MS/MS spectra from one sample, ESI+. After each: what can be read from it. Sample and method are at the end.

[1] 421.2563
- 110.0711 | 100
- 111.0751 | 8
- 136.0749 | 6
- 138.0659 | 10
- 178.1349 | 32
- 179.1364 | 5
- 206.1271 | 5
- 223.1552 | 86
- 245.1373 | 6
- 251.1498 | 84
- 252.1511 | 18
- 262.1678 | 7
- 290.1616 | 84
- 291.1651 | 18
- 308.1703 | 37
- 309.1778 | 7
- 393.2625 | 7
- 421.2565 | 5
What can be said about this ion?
By mass alone: 138.0659 C6H8N3O+, 110.0711 C5H8N3+. Tentative formulas, best first: C20H33N6O4+ (score 0.11, explains 78%). RT = 0.8 min

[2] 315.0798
- 80.9474 | 3
- 135.0023 | 4
- 136.0416 | 1
- 137.1039 | 1 "C6H14N2Na+"
- 154.0108 | 2 "C4H5NNaO4+"
- 156.0250 | 2
- 156.9346 | 2
- 160.0609 | 1 "C6H10NO4+ from *CCN(CC(=O)O)CC(=O)O"
- 164.9273 | 1
- 182.0428 | 23 "C6H9NNaO4+"
- 183.0442 | 1
- 203.0522 | 1 "C6H12NaO6+"
- 231.0582 | 1 "C6H12N2NaO6+ loss of C4H4O2"
- 239.0632 | 5 "C8H12N2NaO5+ loss of C2H4O3"
- 240.0671 | 1
- 257.0751 | 17 "C8H14N2NaO6+ loss of C2H2O2"
- 258.0733 | 2
- 315.0796 | 100 "C10H16N2NaO8+ (precursor)"
What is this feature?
Likely EDTA, O=C(O)CN(CCN(CC(=O)O)CC(=O)O)CC(=O)O (C10H16N2O8, [M+Na]+). Estimated probability 0.90. RT = 0.6 min.
Ranked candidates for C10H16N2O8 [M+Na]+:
  EDTA, O=C(O)CN(CCN(CC(=O)O)CC(=O)O)CC(=O)O: 0.90
  other: 0.10

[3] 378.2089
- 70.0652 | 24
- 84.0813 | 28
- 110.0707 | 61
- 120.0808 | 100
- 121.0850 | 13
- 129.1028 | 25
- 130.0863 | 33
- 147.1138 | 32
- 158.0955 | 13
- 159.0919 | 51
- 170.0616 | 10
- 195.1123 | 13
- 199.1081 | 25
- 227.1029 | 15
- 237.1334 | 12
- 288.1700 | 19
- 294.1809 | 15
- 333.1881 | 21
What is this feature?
Neutral losses: CH3NO to 333.1881. By mass alone: 159.0919 C10H11N2+, 130.0863 C6H12NO2+, 129.1028 C6H13N2O+, 120.0808 C8H10N+, 110.0707 C5H8N3+, 84.0813 C5H10N+, 70.0652 C4H8N+. RT = 0.8 min

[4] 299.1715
- 86.0969 | 25 "C5H12N+"
- 108.0539 | 6
- 110.0712 | 39 "C5H8N3+"
- 120.0798 | 10 "C8H10N+"
- 122.0709 | 12 "C6H8N3+"
- 129.1033 | 8
- 138.0660 | 12 "C6H8N3O+"
- 150.0661 | 8 "C7H8N3O+"
- 152.0842 | 19
- 166.0616 | 9 "C7H8N3O2+"
- 167.0911 | 15
- 179.0928 | 22 "C8H11N4O+"
- 195.0894 | 11 "C10H13NO3+•"
- 197.1043 | 35 "C10H15NO3+•"
- 207.0860 | 12
- 208.0721 | 36 "C11H12O4+•"
- 225.0982 | 100 "C9H13N4O3+ loss of C4H10O"
- 226.0980 | 10
What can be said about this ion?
Ion formula probably C13H23N4O4+. Estimated probability 0.75. RT = 0.8 min

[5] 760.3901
- 183.1501 | 33
- 211.1441 | 36 "C11H19N2O2+"
- 217.0840 | 12
- 217.1379 | 17
- 235.0932 | 12
- 243.1336 | 6 "C11H19N2O4+"
- 245.1315 | 12
- 282.1814 | 8 "C14H24N3O3+"
- 316.1690 | 8
- 340.1876 | 34
- 341.1901 | 9
- 348.1822 | 6
- 445.2300 | 100 "C19H33N4O8+"
- 446.2325 | 24
- 516.2672 | 20 "C22H38N5O9+"
- 517.2691 | 6
- 655.3555 | 8
- 760.3906 | 15 "C33H58N7O11S+ (precursor)"
What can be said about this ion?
Likely formula C33H57N7O11S ([M+H]+, ion C33H58N7O11S+). Likely class: Polypeptides. Estimated probability 0.74. RT = 1.5 min

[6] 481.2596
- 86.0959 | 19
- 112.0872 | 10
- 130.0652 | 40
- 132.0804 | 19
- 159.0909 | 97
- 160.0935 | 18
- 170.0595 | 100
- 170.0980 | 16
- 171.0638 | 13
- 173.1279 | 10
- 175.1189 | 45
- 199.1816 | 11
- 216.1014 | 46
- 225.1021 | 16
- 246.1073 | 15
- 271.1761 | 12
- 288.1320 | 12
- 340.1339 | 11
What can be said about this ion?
By mass alone: 132.0804 C9H10N+, 130.0652 C9H8N+, 86.0959 C5H12N+. RT = 1.3 min

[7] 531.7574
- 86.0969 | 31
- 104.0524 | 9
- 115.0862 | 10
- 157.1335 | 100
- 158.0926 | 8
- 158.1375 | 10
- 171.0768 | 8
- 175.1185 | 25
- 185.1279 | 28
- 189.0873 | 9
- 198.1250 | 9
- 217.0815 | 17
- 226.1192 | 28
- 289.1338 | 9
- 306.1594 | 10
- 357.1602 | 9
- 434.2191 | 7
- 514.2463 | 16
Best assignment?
By mass alone: 171.0768 C7H11N2O3+, 158.0926 C6H12N3O2+, 157.1335 C8H17N2O+, 115.0862 C5H11N2O+, 86.0969 C5H12N+. RT = 0.9 min

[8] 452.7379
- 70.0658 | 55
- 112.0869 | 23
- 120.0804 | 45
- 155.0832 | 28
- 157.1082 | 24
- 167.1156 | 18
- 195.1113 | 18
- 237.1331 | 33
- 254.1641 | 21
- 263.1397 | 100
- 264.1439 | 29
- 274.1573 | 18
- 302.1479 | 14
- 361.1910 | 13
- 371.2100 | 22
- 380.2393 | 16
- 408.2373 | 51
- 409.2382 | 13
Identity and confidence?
By mass alone: 157.1082 C6H13N4O+, 120.0804 C8H10N+, 112.0869 C5H10N3+. RT = 2.2 min

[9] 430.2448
- 81.0706 | 5 "C6H9+"
- 95.0861 | 6 "C7H11+"
- 99.0445 | 5 "C5H7O2+"
- 102.0916 | 4 "C5H12NO+"
- 115.0396 | 7 "C5H7O3+ from *C(=O)CCC(=O)OC"
- 121.0996 | 3
- 123.1157 | 16
- 159.0648 | 34 "C7H11O4+ from *CCOC(=O)CCC(=O)OC"
- 166.1651 | 3
- 176.0903 | 10
- 216.1229 | 100 "C10H18NO4+"
- 217.1258 | 10
- 242.1391 | 9 "C12H20NO4+"
- 298.1962 | 3
- 430.2439 | 10 "C21H36NO8+ (precursor)"
What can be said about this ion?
Likely COC(=O)CCC(=O)OCCN1C(C)(C)CC(OC(=O)CCC(=O)OC)CC1(C)C (C21H35NO8, [M+H]+). Estimated probability 0.78. RT = 2.0 min.
Ranked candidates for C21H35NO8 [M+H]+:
  COC(=O)CCC(=O)OCCN1C(C)(C)CC(OC(=O)CCC(=O)OC)CC1(C)C: 0.78
  other: 0.22

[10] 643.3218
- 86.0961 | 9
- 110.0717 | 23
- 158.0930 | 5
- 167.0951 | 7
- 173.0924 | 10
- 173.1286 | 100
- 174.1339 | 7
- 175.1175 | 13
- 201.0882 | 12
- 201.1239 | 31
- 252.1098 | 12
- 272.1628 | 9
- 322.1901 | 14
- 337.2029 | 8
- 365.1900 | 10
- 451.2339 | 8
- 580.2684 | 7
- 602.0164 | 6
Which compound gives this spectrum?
By mass alone: 173.1286 C8H17N2O2+, 173.0924 C7H13N2O3+, 86.0961 C5H12N+. RT = 3.9 min

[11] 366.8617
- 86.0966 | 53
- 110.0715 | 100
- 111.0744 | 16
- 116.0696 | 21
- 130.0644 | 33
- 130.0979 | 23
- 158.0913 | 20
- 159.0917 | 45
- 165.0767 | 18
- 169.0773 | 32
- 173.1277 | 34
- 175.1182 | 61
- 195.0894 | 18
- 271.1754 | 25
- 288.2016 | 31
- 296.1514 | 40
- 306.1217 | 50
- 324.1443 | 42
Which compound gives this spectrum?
By mass alone: 159.0917 C10H11N2+, 110.0715 C5H8N3+, 86.0966 C5H12N+. RT = 0.9 min

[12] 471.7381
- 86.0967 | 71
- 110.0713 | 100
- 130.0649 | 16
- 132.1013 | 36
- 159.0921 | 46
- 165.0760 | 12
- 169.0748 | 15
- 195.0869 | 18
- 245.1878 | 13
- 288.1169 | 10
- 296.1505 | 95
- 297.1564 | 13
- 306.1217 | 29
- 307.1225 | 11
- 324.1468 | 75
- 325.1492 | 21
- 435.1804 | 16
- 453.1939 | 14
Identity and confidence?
By mass alone: 159.0921 C10H11N2+, 130.0649 C9H8N+, 110.0713 C5H8N3+, 86.0967 C5H12N+. RT = 2.0 min

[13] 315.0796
- 80.9477 | 19
- 82.9450 | 9
- 135.0026 | 10 "C2H3N2O5+"
- 136.0482 | 8
- 138.9060 | 2
- 140.9048 | 3
- 154.0096 | 2
- 156.9334 | 5
- 160.0592 | 2
- 182.0427 | 24 "C6H9NNaO4+"
- 183.0486 | 2
- 198.8623 | 2
- 203.0516 | 4
- 219.0824 | 2
- 239.0668 | 4 "C10H11N2O5+ loss of H5NaO3"
- 257.0750 | 13 "C8H14N2NaO6+ loss of C2H2O2"
- 258.0775 | 3
- 315.0796 | 100 "C10H16N2NaO8+ (precursor)"
Best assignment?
Tentatively EDTA, O=C(O)CN(CCN(CC(=O)O)CC(=O)O)CC(=O)O (C10H16N2O8, [M+Na]+). Estimated probability 0.58. RT = 0.5 min.
Ranked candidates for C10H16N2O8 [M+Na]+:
  EDTA, O=C(O)CN(CCN(CC(=O)O)CC(=O)O)CC(=O)O: 0.58
  other: 0.42

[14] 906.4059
- 157.1350 | 3
- 185.1283 | 5 "C9H17N2O2+"
- 198.1239 | 4
- 226.1187 | 26
- 278.1149 | 7
- 358.1431 | 7
- 375.1708 | 100
- 376.1727 | 20
- 377.1696 | 10
- 401.2035 | 11
- 402.2063 | 3
- 419.1596 | 4
- 456.2465 | 10
- 457.2491 | 3
- 504.2508 | 4
- 506.2081 | 7
- 532.2441 | 9
- 906.4059 | 23 "C37H64N9O13S2+ (precursor)"
What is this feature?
[M+H]+ of C37H63N9O13S2; a weak lead is CSCCC(NC(=O)C(CCC(N)=O)NC(=O)C1CCCN1C(=O)C(CCSC)NC(=O)C(CC(=O)O)NC(=O)C(NC(=O)C(CC(C)C)NC(=O)C(C)N)C(C)O)C(=O)O or something close to it. Estimated probability 0.52. RT = 1.9 min.
Ranked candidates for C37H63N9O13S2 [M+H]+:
  CSCCC(NC(=O)C(CCC(N)=O)NC(=O)C1CCCN1C(=O)C(CCSC)NC(=O)C(CC(=O)O)NC(=O)C(NC(=O)C(CC(C)C)NC(=O)C(C)N)C(C)O)C(=O)O: 0.40
  CSCCC(NC(=O)C(CCC(N)=O)NC(=O)C1CCCN1C(=O)C(CCSC)NC(=O)C(CC(=O)O)NC(=O)C(NC(=O)C(C)NC(=O)C(N)CC(C)C)C(C)O)C(=O)O (in silico): 0.03
  other: 0.57

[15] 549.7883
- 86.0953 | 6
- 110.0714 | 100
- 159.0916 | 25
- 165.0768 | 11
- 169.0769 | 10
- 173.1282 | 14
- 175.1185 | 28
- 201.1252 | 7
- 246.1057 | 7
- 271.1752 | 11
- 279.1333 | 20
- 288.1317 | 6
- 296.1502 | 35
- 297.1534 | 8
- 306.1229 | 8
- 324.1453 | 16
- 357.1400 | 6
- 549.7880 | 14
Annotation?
By mass alone: 173.1282 C8H17N2O2+, 159.0916 C10H11N2+, 110.0714 C5H8N3+. RT = 0.9 min

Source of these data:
Organism: Homo sapiens
Instrument: maXis
Study design: Plasma from people with and without HIV, with and without major depressive disorder (MDD), was analysed to test a low-biomass protocol. Groups cross HIV status, AIDS status and MDD history, with extraction blanks run on two plates.
Material: blood plasma
Project: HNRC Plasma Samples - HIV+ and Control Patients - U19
